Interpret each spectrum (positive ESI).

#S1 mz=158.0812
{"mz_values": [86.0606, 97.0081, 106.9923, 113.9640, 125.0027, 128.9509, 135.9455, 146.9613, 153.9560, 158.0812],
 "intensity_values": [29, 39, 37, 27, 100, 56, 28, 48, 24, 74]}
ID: The ion is C7H12NO3+. Another ion of the same compound would help confirm this. Much of the strong signal is not assigned to this ion. Observed at 2.1 min.

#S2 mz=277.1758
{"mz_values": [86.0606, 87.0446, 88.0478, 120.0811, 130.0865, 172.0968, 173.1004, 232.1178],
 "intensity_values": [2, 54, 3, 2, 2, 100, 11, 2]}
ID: Ion formula probably C12H25N2O5+. Observed at 2.1 min.
Peak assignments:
172.0968 C8H14NO3+
87.0446 C4H7O2+

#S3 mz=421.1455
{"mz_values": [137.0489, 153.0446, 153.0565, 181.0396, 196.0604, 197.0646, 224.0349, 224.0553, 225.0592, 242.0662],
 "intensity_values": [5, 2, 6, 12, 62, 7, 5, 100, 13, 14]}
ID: [M+NH4]+ of C16H21NO11; probably COc1ccc2c(c1OC)OC(OC1OC(CO)C(O)C(O)C1O)C(=O)N2O or a near isomer. Class: Organooxygen compounds. Observed at 2.1 min.
Candidates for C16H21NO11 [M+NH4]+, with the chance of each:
COc1ccc2c(c1OC)OC(OC1OC(CO)C(O)C(O)C1O)C(=O)N2O, p=72%
not listed, p=28%
Peak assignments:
242.0662 C10H12NO6+
224.0553 C10H10NO5+
196.0604 C9H10NO4+

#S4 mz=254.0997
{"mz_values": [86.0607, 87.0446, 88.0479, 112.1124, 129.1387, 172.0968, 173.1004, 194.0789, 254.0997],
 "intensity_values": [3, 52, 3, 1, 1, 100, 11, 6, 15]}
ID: [M+Na]+ of C10H17NO5; best candidate, uncertain: 2-[acetyl(2-acetyloxyethyl)amino]ethyl acetate, CC(=O)OCCN(CCOC(C)=O)C(C)=O. Class: Carboxylic acids and derivatives. Observed at 2.1 min.
Candidates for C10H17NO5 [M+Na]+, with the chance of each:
2-[acetyl(2-acetyloxyethyl)amino]ethyl acetate, CC(=O)OCCN(CCOC(C)=O)C(C)=O, p=65%
not listed, p=35%
Peak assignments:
254.0997 precursor
194.0789 C8H13NNaO3+
172.0968 C8H14NO3+
87.0446 C4H7O2+

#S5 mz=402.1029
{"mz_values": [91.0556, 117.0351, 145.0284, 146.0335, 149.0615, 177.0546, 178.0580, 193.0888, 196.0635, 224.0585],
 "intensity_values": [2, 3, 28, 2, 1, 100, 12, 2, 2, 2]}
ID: Likely formula C16H16O11 ([M+NH4]+, ion C16H20NO11+). Observed at 2.1 min.
Candidates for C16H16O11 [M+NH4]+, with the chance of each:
2-Feruloylhydroxycitric acid, COc1cc(C=CC(=O)OC(C(=O)O)C(O)(CC(=O)O)C(=O)O)ccc1O, p=30%
not listed, p=70%
Peak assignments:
177.0546 C10H9O3+
145.0284 C9H5O2+

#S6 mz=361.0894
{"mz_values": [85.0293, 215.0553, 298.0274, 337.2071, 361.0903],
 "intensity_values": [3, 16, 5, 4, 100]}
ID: [M+Na]+ of C16H18O8; a weak lead is O=C(C=Cc1ccc(O)cc1)OC1CC(O)(C(=O)O)CC(O)C1O or something close to it. Observed at 2.1 min.
Candidates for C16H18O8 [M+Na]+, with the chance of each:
O=C(C=Cc1ccc(O)cc1)OC1CC(O)(C(=O)O)CC(O)C1O, p=36%
4-P-Coumaroylquinic acid, O=C(C=Cc1ccc(O)cc1)OC1C(O)CC(O)(C(=O)O)CC1O, p=8%
O=C(C=Cc1ccc(O)cc1)OC1(C(=O)O)CC(O)C(O)C(O)C1, p=4%
not listed, p=52%
Peak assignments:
361.0903 precursor
215.0553 C9H11O6+
85.0293 C4H5O2+

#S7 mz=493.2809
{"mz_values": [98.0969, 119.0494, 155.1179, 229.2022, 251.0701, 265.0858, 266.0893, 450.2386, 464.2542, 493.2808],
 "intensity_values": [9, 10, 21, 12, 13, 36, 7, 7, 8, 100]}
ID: [M+H]+ of C28H36N4O4; a weak lead is O=C1C2c3cc(ccc3OC2c2ccc(O)cc2)C2CC(O)=NCCCN1CCCCNCCCN2 or something close to it. Class: 2-arylbenzofuran flavonoids. Observed at 2.1 min.
Candidates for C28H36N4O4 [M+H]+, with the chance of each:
O=C1C2c3cc(ccc3OC2c2ccc(O)cc2)C2CC(O)=NCCCN1CCCCNCCCN2, p=35%
O=C1CC2NCCCNCCCCN(CCCN1)C(=O)C=Cc1ccc(O)c(c1)Oc1ccc2cc1, p=12%
O=C1CC2NCCCNCCCCN(CCCN1)C(=O)C1c3c(cccc32)OC1c1ccc(O)cc1, p=11%
O=C1CC2NCCCCNCCCN(CCCN1)C(=O)C1c3cc2ccc3OC1c1ccc(O)cc1, p=6%
not listed, p=36%
Peak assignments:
493.2808 precursor
464.2542 C27H34N3O4+
450.2386 C26H32N3O4+
229.2022 C11H25N4O+
155.1179 C8H15N2O+
119.0494 C8H7O+
98.0969 C6H12N+

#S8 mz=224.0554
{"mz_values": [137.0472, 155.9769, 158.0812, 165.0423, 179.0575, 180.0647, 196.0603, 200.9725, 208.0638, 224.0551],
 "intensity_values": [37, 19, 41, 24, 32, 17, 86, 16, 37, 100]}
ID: The ion is C10H10NO5+. A better scan would help confirm this. Observed at 2.2 min.

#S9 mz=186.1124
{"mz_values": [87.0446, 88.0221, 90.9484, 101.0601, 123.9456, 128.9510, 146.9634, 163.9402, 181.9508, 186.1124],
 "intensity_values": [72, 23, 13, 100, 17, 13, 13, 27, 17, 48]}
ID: Ion formula probably C9H16NO3+. Observed at 2.2 min.
Peak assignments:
186.1124 precursor
101.0601 C5H9O2+
87.0446 C4H7O2+

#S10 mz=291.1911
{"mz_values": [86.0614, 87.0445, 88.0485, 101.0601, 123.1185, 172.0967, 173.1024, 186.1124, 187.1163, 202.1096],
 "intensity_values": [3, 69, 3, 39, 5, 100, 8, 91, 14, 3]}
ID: Tentative formulas, best first: C13H27N2O5+, score 0.62. The first would be C13H26N2O5 as [M+H]+. If C13H27N2O5+: main product ions: 186.1124 C9H16NO3+, 172.0967 C8H14NO3+, 101.0601 C5H9O2+, 87.0445 C4H7O2+. Observed at 2.2 min.

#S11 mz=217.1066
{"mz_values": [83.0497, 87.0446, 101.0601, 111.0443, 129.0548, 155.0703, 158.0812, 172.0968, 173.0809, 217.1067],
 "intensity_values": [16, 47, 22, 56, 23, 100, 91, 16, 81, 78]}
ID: [M+H]+ of C10H16O5; best candidate, uncertain: Lactone G (AA-DEG), O=C1CCCCC(=O)OCCOCCO1. A better scan would help confirm this. Observed at 2.2 min.
Candidates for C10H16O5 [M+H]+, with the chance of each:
Lactone G (AA-DEG), O=C1CCCCC(=O)OCCOCCO1, p=57%
not listed, p=43%
Peak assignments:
217.1067 precursor
173.0809 C8H13O4+
155.0703 C8H11O3+
129.0548 C6H9O3+
111.0443 C6H7O2+
101.0601 C5H9O2+
87.0446 C4H7O2+
83.0497 C5H7O+

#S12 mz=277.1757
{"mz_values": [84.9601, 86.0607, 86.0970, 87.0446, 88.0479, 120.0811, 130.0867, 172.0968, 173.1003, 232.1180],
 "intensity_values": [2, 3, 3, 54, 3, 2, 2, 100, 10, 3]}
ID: Ion formula probably C12H25N2O5+. Observed at 2.2 min.
Peak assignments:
172.0968 C8H14NO3+
87.0446 C4H7O2+

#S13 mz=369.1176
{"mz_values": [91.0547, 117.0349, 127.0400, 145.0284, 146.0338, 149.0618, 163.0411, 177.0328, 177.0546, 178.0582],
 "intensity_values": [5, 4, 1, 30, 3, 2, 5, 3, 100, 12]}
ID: [M+H]+ of C17H20O9; best candidate, uncertain: 3-O-Feruloylquinic acid, COc1cc(C=CC(=O)OC2CC(O)(C(=O)O)CC(O)C2O)ccc1O. Class: Organooxygen compounds. Observed at 2.2 min.
Candidates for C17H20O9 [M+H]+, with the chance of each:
3-O-Feruloylquinic acid, COc1cc(C=CC(=O)OC2CC(O)(C(=O)O)CC(O)C2O)ccc1O, p=68%
COc1ccc(C=CC(=O)OC2CC(O)(C(=O)O)CC(O)C2O)cc1O, p=8%
4-Feruloylquinic acid, COc1cc(C=CC(=O)OC2C(O)CC(O)(C(=O)O)CC2O)ccc1O, p=4%
not listed, p=20%
Peak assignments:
177.0546 C10H9O3+
145.0284 C9H5O2+
91.0547 C7H7+

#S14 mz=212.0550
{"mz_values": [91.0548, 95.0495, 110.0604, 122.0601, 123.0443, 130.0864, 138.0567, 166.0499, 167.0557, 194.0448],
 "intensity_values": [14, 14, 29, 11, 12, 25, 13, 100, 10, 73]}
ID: [M+H]+ of C9H9NO5, probably DIMBOA, COc1ccc2c(c1)OC(O)C(=O)N2O. Class: Benzoxazines. Observed at 2.2 min.
Candidates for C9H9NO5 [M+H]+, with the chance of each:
DIMBOA, COc1ccc2c(c1)OC(O)C(=O)N2O, p=77%
not listed, p=23%
Peak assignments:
194.0448 C9H8NO4+
166.0499 C8H8NO3+
123.0443 C7H7O2+
122.0601 C7H8NO+
110.0604 C6H8NO+
95.0495 C6H7O+
91.0548 C7H7+

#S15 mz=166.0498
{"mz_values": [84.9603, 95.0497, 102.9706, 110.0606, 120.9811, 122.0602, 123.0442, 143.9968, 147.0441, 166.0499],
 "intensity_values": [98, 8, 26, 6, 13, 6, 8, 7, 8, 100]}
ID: The ion is C8H8NO3+. Possibly formed in the source. Much of the strong signal is not assigned to this ion. Observed at 2.2 min.

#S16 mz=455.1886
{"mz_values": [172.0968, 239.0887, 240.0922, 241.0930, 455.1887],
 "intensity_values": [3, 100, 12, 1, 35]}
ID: Reads as metal adduct ion. Observed at 2.2 min.

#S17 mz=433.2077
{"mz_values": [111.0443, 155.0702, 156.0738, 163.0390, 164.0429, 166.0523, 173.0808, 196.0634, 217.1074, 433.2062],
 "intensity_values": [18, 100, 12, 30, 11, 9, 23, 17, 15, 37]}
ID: Likely formula C20H32O10 ([M+H]+, ion C20H33O10+). A better scan would help confirm this. Observed at 2.3 min.
Candidates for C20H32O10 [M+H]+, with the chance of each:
1,4,7,14,17,20-hexaoxacyclohexacosane-8,13,21,26-tetrone, O=C1CCCCC(=O)OCCOCCOC(=O)CCCCC(=O)OCCOCCO1, p=21%
not listed, p=79%
Peak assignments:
433.2062 precursor
217.1074 C10H17O5+
173.0808 C8H13O4+
163.0390 C9H7O3+
155.0702 C8H11O3+
111.0443 C6H7O2+

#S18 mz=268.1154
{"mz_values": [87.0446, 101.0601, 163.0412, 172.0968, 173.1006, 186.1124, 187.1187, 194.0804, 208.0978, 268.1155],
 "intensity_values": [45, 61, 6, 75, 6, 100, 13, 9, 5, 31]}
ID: Likely formula C11H19NO5 ([M+Na]+, ion C11H19NNaO5+). Class: Carboxylic acids and derivatives. Another ion of the same compound would help confirm this. Observed at 2.3 min.
Peak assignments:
268.1155 precursor
208.0978 C11H14NO3+
194.0804 C8H13NNaO3+
186.1124 C9H16NO3+
172.0968 C8H14NO3+
101.0601 C5H9O2+
87.0446 C4H7O2+

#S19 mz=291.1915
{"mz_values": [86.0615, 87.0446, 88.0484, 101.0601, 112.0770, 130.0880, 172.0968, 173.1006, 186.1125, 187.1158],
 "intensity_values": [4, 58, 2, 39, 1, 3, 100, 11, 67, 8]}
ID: Tentative formulas, best first: C13H27N2O5+, score 0.81. The first would be C13H26N2O5 as [M+H]+. If C13H27N2O5+: peaks explained: 186.1125 C9H16NO3+, 172.0968 C8H14NO3+, 101.0601 C5H9O2+, 87.0446 C4H7O2+. Observed at 2.3 min.

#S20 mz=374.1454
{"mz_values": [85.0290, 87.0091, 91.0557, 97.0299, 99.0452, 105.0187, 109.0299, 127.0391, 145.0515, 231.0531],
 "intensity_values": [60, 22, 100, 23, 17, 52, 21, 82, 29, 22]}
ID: Ion formula probably C16H24NO9+. A better scan would help confirm this. Observed at 2.3 min.

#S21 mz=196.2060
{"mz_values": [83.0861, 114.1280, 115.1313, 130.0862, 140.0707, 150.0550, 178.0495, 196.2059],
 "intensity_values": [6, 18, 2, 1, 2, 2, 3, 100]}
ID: [M+H]+ of C13H25N, probably N,N-Dicyclohexylmethylamine, CN(C1CCCCC1)C1CCCCC1. Class: Organonitrogen compounds. Observed at 2.3 min.
Candidates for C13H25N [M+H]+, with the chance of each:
N,N-Dicyclohexylmethylamine, CN(C1CCCCC1)C1CCCCC1, p=87%
N-hept-6-enylcyclohexanamine, C=CCCCCCNC1CCCCC1, p=5%
not listed, p=8%
Peak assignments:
196.2059 precursor
114.1280 C7H16N+ from *N(C)C1CCCCC1
83.0861 C6H11+ from *C1CCCCC1

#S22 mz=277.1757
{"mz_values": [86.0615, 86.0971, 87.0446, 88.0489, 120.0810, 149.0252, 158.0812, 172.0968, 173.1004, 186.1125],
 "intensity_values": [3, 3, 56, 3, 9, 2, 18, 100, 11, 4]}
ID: Ion formula probably C12H25N2O5+. Observed at 2.3 min.
Peak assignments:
186.1125 C9H16NO3+
172.0968 C8H14NO3+
158.0812 C7H12NO3+
120.0810 C8H10N+
87.0446 C4H7O2+

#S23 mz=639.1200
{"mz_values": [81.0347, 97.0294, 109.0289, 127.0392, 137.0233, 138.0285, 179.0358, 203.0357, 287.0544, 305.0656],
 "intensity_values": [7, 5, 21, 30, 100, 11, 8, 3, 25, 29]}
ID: Small ions: 127.0392 C6H7O3+, 109.0289 C6H5O2+. Observed at 2.3 min.

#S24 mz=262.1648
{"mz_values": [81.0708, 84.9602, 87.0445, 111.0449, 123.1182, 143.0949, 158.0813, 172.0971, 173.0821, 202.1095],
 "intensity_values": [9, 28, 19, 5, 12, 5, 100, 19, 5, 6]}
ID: Ion formula probably C12H24NO5+. Observed at 2.3 min.
Peak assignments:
173.0821 C8H13O4+
172.0971 C8H14NO3+
158.0813 C7H12NO3+
123.1182 C9H15+
111.0449 C6H7O2+
87.0445 C4H7O2+
81.0708 C6H9+

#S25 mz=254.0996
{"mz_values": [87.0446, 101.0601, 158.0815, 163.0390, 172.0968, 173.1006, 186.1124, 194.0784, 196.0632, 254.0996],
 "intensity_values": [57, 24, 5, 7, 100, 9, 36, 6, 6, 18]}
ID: [M+Na]+ of C10H17NO5; best candidate, uncertain: 2-[acetyl(2-acetyloxyethyl)amino]ethyl acetate, CC(=O)OCCN(CCOC(C)=O)C(C)=O. Class: Carboxylic acids and derivatives. Observed at 2.3 min.
Candidates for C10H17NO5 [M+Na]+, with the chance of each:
2-[acetyl(2-acetyloxyethyl)amino]ethyl acetate, CC(=O)OCCN(CCOC(C)=O)C(C)=O, p=64%
not listed, p=36%
Peak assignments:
254.0996 precursor
186.1124 C9H16NO3+
172.0968 C8H14NO3+
163.0390 C9H7O3+
158.0815 C7H12NO3+
101.0601 C5H9O2+
87.0446 C4H7O2+

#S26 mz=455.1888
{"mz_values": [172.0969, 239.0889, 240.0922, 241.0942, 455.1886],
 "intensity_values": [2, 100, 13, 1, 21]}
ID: Reads as metal adduct ion. Observed at 2.3 min.

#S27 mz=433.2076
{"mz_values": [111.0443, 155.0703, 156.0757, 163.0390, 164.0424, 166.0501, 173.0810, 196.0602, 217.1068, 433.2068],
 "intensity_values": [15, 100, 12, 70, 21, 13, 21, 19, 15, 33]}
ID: [2M+H]+ of C10H16O5; best candidate, uncertain: Lactone G (AA-DEG), O=C1CCCCC(=O)OCCOCCO1. Another ion of the same compound would help confirm this. Observed at 2.4 min.
Peak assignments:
433.2068 precursor
217.1068 C10H17O5+
173.0810 C8H13O4+
163.0390 C9H7O3+
155.0703 C8H11O3+
111.0443 C6H7O2+

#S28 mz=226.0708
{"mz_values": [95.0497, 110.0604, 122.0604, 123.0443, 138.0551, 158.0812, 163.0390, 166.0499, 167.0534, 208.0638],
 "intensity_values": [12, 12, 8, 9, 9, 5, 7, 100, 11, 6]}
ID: [M+H]+ of C10H11NO5; best candidate, uncertain: HDMBOA, COc1ccc2c(c1)OC(O)C(=O)N2OC. Observed at 2.4 min.
Candidates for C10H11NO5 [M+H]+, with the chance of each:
HDMBOA, COc1ccc2c(c1)OC(O)C(=O)N2OC, p=65%
4-hydroxy-2,7-dimethoxy-1,4-benzoxazin-3-one, COc1ccc2c(c1)OC(OC)C(=O)N2O, p=4%
COC(=O)C(=O)Nc1cc(OC)ccc1O (in silico), p=3%
not listed, p=28%
Peak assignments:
166.0499 C8H8NO3+
163.0390 C9H7O3+
138.0551 C7H8NO2+
123.0443 C7H7O2+
122.0604 C7H8NO+
110.0604 C6H8NO+
95.0497 C6H7O+

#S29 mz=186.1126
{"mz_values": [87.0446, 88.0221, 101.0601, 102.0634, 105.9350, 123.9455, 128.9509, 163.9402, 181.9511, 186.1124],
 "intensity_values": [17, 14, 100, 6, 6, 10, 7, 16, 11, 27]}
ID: Ion formula probably C9H16NO3+. Observed at 2.4 min.
Peak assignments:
186.1124 precursor
101.0601 C5H9O2+
87.0446 C4H7O2+

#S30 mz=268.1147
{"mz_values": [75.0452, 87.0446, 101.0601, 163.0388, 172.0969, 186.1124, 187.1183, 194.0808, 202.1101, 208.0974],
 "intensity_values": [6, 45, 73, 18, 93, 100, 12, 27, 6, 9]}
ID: Small ions: 101.0601 C5H9O2+, 87.0446 C4H7O2+. Observed at 2.4 min.

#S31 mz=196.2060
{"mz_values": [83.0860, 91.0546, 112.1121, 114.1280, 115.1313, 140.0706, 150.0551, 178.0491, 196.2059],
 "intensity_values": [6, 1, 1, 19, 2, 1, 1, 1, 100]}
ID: [M+H]+ of C13H25N, probably N,N-Dicyclohexylmethylamine, CN(C1CCCCC1)C1CCCCC1. Class: Organonitrogen compounds. Observed at 2.4 min.
Candidates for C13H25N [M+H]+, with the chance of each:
N,N-Dicyclohexylmethylamine, CN(C1CCCCC1)C1CCCCC1, p=78%
N-hept-6-enylcyclohexanamine, C=CCCCCCNC1CCCCC1, p=16%
not listed, p=6%
Peak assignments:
196.2059 precursor
114.1280 C7H16N+ from *N(C)C1CCCCC1
83.0860 C6H11+ from *C1CCCCC1

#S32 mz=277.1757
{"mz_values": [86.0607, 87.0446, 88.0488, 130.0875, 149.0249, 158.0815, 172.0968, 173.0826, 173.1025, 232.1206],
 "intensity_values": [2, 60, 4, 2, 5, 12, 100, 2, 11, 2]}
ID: Ion formula probably C12H25N2O5+. Observed at 2.4 min.
Peak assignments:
172.0968 C8H14NO3+
158.0815 C7H12NO3+
87.0446 C4H7O2+

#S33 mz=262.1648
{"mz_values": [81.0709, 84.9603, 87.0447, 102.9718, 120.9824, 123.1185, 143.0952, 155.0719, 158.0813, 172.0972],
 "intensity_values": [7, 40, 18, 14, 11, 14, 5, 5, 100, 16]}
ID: Ion formula probably C12H24NO5+. Observed at 2.4 min.
Peak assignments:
172.0972 C8H14NO3+
158.0813 C7H12NO3+
87.0447 C4H7O2+
81.0709 C6H9+

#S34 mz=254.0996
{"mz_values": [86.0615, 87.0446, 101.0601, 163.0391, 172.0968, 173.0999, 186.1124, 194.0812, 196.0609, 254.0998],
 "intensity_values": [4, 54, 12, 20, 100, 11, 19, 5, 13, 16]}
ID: [M+Na]+ of C10H17NO5; best candidate, uncertain: 2-[acetyl(2-acetyloxyethyl)amino]ethyl acetate, CC(=O)OCCN(CCOC(C)=O)C(C)=O. Class: Carboxylic acids and derivatives. Observed at 2.4 min.
Candidates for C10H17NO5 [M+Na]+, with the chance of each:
2-[acetyl(2-acetyloxyethyl)amino]ethyl acetate, CC(=O)OCCN(CCOC(C)=O)C(C)=O, p=63%
not listed, p=37%
Peak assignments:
254.0998 precursor
194.0812 C10H12NO3+
186.1124 C9H16NO3+
172.0968 C8H14NO3+
163.0391 C9H7O3+
101.0601 C5H9O2+
87.0446 C4H7O2+

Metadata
Organism or sample type: Zea mays
Mass spectrometer: Q-Exactive
Study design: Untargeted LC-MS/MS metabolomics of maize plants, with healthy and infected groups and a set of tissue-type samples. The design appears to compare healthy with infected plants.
Method: Q-Exactive LC-MS/MS
Health: healthy
Dataset: 3D-Maize I
Tags: Maize, Metabolomics, LC-MS/MS
